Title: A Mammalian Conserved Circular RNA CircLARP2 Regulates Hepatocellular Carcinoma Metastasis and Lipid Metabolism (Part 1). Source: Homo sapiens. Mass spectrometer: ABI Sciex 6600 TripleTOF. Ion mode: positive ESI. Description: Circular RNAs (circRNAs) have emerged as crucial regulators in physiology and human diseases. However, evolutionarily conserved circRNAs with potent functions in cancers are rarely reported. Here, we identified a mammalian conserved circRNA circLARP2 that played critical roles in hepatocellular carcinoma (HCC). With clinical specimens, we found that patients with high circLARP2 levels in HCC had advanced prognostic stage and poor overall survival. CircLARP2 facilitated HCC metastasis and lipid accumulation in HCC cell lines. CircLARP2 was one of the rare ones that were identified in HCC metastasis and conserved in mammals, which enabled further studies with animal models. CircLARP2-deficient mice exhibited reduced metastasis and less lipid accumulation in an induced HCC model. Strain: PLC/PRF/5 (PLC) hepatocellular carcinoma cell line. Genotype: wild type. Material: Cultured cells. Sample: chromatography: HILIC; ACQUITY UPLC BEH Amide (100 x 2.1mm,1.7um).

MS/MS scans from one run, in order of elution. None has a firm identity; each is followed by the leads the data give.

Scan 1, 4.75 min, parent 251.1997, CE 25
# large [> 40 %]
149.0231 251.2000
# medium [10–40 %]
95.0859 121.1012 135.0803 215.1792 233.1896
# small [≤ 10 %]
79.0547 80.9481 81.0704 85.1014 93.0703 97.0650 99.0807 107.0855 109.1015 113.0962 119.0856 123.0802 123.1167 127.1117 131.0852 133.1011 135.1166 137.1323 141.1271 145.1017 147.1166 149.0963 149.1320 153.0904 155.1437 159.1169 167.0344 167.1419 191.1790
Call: Ion formula C16H27O2+; adduct and structure open. Estimated probability 1.00.
Annotated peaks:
- m/z 79.0547 C6H7+
- m/z 81.0704 C6H9+
- m/z 85.1014 C6H13+
- m/z 93.0703 C7H9+
- m/z 95.0859 C7H11+
- m/z 97.0650 C6H9O+
- m/z 99.0807 C6H11O+
- m/z 107.0855 C8H11+
- m/z 109.1015 C8H13+
- m/z 113.0962 C7H13O+
- m/z 119.0856 C9H11+
- m/z 121.1012 C9H13+
- m/z 123.0802 C8H11O+
- m/z 123.1167 C9H15+
- m/z 127.1117 C8H15O+
- m/z 131.0852 C10H11+
- m/z 133.1011 C10H13+
- m/z 135.0803 C9H11O+
- m/z 135.1166 C10H15+
- m/z 137.1323 C10H17+
- m/z 141.1271 C9H17O+
- m/z 147.1166 C11H15+
- m/z 149.0963 C10H13O+
- m/z 149.1320 C11H17+
- m/z 153.0904 C9H13O2+ loss of C7H14
- m/z 155.1437 C10H19O+ loss of C6H8O
- m/z 191.1790 C14H23+ loss of C2H4O2
- m/z 215.1792 C16H23+ loss of 2 H2O
- m/z 233.1896 C16H25O+ loss of H2O
- m/z 251.2000 C16H27O2+ (precursor)

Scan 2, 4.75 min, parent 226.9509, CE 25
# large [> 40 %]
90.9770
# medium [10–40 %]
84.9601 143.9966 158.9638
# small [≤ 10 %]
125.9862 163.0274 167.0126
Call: Reads as inorganic or metal-containing ion. Estimated probability 0.80.

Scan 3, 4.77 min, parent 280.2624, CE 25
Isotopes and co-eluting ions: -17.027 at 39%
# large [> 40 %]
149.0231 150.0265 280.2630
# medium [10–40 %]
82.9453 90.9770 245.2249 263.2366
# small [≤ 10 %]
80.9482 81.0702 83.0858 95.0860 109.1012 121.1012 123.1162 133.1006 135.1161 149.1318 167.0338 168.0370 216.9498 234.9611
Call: Ion formula probably C18H34NO+. This spectrum alone may not be enough to confirm it. Some main peaks are unassigned, so the spectrum may be mixed.

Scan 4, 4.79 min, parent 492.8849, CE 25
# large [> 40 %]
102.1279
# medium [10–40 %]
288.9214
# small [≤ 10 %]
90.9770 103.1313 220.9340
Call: Reads as inorganic or metal-containing ion. This scan alone may not settle the call. Estimated probability 0.78. The spectrum may be mixed.

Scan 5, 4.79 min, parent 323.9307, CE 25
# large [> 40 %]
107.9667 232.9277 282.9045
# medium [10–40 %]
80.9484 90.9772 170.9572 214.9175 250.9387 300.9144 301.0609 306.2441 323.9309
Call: Reads as inorganic or metal-containing ion. Estimated probability 0.80.

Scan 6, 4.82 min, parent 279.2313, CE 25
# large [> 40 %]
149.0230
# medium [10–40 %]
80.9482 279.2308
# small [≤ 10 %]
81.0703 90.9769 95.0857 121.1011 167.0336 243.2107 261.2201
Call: Ion formula C18H31O2+; adduct and structure open. This scan alone may not settle the call. Some main peaks are unassigned, so the spectrum may be mixed. The spectrum may be mixed.

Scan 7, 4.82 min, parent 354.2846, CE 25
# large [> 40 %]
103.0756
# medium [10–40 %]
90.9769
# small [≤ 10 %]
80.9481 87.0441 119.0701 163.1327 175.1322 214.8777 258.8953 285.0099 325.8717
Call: Ion formula probably C17H40NO6+. Estimated probability 0.67.
Annotated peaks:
- m/z 87.0441 C4H7O2+
- m/z 103.0756 C5H11O2+
- m/z 119.0701 C5H11O3+
- m/z 163.1327 C8H19O3+
- m/z 175.1322 C9H19O3+
Ranked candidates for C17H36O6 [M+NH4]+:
- CCCCOCCOCCOCOCCOCCOCCCC 0.33
- other 0.67

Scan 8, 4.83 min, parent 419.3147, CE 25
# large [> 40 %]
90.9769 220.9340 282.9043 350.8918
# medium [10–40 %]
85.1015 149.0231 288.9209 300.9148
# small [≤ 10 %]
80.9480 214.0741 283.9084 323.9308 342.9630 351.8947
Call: Fragments with one fitting formula: 149.0231 C8H5O3+, 85.1015 C6H13+. The spectrum may be mixed.

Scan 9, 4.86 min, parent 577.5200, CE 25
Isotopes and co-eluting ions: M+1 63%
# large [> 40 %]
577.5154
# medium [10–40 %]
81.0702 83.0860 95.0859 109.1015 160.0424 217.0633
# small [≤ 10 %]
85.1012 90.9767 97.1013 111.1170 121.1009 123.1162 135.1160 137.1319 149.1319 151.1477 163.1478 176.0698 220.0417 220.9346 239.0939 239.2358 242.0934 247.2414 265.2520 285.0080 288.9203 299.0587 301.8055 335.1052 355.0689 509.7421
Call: Fragments with one fitting formula: 163.1478 C12H19+, 121.1009 C9H13+, 111.1170 C8H15+, 109.1015 C8H13+, 97.1013 C7H13+, 95.0859 C7H11+, 85.1012 C6H13+, 83.0860 C6H11+, 81.0702 C6H9+.

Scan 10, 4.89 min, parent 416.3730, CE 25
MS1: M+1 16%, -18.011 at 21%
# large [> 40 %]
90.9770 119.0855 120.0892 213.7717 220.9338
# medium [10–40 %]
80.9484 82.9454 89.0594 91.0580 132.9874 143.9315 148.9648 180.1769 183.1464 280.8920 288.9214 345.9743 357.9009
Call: Fragments with one fitting formula: 119.0855 C9H11+, 89.0594 C4H9O2+.

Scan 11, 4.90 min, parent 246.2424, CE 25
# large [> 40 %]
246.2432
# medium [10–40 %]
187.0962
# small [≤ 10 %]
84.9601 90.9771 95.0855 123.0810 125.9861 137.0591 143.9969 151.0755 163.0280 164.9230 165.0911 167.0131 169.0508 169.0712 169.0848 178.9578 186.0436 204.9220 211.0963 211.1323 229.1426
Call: No confident match or formula. The spectrum may be mixed.

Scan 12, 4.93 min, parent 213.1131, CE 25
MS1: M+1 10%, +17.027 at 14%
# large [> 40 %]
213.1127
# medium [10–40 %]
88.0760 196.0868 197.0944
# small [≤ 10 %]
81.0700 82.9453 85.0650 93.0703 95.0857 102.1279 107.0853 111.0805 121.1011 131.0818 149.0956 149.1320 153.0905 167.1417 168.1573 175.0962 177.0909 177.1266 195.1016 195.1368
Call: Likely formula C12H12N4 ([M+H]+, ion C12H13N4+). Estimated probability 0.85.
Annotated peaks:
- m/z 93.0703 C7H9+
- m/z 196.0868 C12H10N3+ loss of NH3
- m/z 197.0944 C12H11N3+•
- m/z 213.1127 C12H13N4+ (precursor)
Ranked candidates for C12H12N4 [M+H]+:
- carbazole-3,6,9-triamine, Nc1ccc2c(c1)c1cc(N)ccc1n2N 0.13
- carbazole-2,7,9-triamine, Nc1ccc2c3ccc(N)cc3n(N)c2c1 0.10
- 5,10-dihydrophenazine-2,8-diamine, Nc1ccc2c(c1)Nc1cc(N)ccc1N2 0.05
- biphenylene-2,3,6,7-tetramine, Nc1cc2c(cc1N)-c1cc(N)c(N)cc1-2 0.05
- other 0.67

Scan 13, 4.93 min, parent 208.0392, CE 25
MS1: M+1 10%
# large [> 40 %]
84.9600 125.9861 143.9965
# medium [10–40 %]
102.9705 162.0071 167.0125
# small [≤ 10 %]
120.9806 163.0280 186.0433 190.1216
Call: Reads as calcium adduct ion (CaC7H10N3O2+). Estimated probability 0.60.

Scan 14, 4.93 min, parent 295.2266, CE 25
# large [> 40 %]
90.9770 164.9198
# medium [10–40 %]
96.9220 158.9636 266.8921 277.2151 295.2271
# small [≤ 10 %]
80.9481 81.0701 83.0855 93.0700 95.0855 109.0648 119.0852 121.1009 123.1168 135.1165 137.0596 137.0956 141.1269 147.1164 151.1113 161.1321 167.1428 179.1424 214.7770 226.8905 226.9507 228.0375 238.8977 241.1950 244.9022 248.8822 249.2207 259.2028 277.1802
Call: Ion formula C18H31O3+; adduct and structure open. This scan alone may not settle the call. Some main peaks are unassigned, so the spectrum may be mixed. The spectrum may be mixed.

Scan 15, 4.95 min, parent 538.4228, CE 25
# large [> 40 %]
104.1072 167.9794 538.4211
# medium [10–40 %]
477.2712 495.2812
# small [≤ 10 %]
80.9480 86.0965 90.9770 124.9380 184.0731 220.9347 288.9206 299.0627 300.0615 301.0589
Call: Likely formula C28H60NO6P ([M+H]+, ion C28H61NO6P+). The spectrum may be mixed.

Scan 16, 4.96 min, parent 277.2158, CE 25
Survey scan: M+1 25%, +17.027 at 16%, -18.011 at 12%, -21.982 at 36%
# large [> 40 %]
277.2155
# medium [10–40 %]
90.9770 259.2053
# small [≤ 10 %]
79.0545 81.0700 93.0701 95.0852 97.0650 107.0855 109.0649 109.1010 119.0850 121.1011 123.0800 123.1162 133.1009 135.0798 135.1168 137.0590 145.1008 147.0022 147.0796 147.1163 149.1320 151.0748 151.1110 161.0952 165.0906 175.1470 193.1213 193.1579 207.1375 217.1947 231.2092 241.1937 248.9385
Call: Ion formula C18H29O2+; adduct and structure open. Estimated probability 1.00.
Annotated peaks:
- m/z 79.0545 C6H7+
- m/z 81.0700 C6H9+
- m/z 93.0701 C7H9+
- m/z 95.0852 C7H11+
- m/z 97.0650 C6H9O+
- m/z 107.0855 C8H11+
- m/z 109.0649 C7H9O+
- m/z 109.1010 C8H13+
- m/z 119.0850 C9H11+
- m/z 121.1011 C9H13+
- m/z 123.0800 C8H11O+
- m/z 123.1162 C9H15+
- m/z 133.1009 C10H13+
- m/z 135.0798 C9H11O+
- m/z 135.1168 C10H15+
- m/z 137.0590 C8H9O2+
- m/z 145.1008 C11H13+
- m/z 147.1163 C11H15+
- m/z 149.1320 C11H17+
- m/z 151.0748 C9H11O2+
- m/z 151.1110 C10H15O+
- m/z 165.0906 C10H13O2+
- m/z 193.1579 C13H21O+ loss of C5H8O
- m/z 207.1375 C13H19O2+ loss of C5H10
- m/z 217.1947 C16H25+ loss of C2H4O2
- m/z 259.2053 C18H27O+ loss of H2O
- m/z 277.2155 C18H29O2+ (precursor)
